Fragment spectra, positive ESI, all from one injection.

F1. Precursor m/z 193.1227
58.066 235
89.060 258
105.070 274 C8H9+ (C4H8O2 lost)
107.086 250 C8H11+ (C4H6O2 lost)
133.101 316 C10H13+ (C2H4O2 lost)
135.044 601 C8H7O2+ (C4H10 lost)
135.117 209 C10H15+ (C2H2O2 lost)
141.971 580
142.978 604
147.117 365 C11H15+ (CH2O2 lost)
149.060 299 C9H9O2+ (C3H8 lost)
161.060 230
170.973 999
175.112 225 C12H15O+ (H2O lost)
Best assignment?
Ion formula C12H17O2+; adduct and structure open. Confidence 0.92. Observed at 155 s.

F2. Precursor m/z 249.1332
55.055 226 C4H7+
69.070 131 C5H9+
83.086 999 C6H11+
95.085 183 C7H11+
111.081 559 C7H11O+
121.101 223 C9H13+
129.091 142 C7H13O2+
149.096 139 C10H13O+
157.086 492 C8H13O3+ (C3H8O3 lost)
167.107 235 C10H15O2+ (CH6O4 lost)
175.097 810 C8H15O4+ (C3H6O2 lost)
185.117 134 C10H17O3+ (CH2O2 + H2O lost)
213.112 886 C11H17O4+ (2 H2O lost)
231.122 407 C11H19O5+ (H2O lost)
Annotation?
Tentatively the lipid MG 8:1;O2 (C11H20O6, [M+H]+). Confidence 0.56. Observed at 157 s.

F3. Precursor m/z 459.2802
73.029 58 C3H5O2+
87.044 95 C4H7O2+
89.060 999 C4H9O2+
90.063 69
99.044 184 C5H7O2+
103.039 375 C4H7O3+
131.071 75 C6H11O3+
133.086 373 C6H13O3+
171.936 61
187.988 57
228.191 61
249.173 62
317.152 65
359.236 56
What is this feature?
Likely decaethylene glycol, OCCOCCOCCOCCOCCOCCOCCOCCOCCOCCO (C20H42O11, [M+H]+). Likely class: Organooxygen compounds. Confidence 0.75. Observed at 157 s.
Structure candidates for C20H42O11 [M+H]+, most likely first: decaethylene glycol, OCCOCCOCCOCCOCCOCCOCCOCCOCCOCCO (0.75); something else (0.25)

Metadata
Organism or sample type: Homo sapiens
Mass spectrometer: Q Exactive
Preparation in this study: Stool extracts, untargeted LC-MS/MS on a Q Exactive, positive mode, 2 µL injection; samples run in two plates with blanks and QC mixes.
Material: stool
Clinical group: schizophrenia
Method: positive mode, Q Exactive
Study: Schizophrenia and aging study
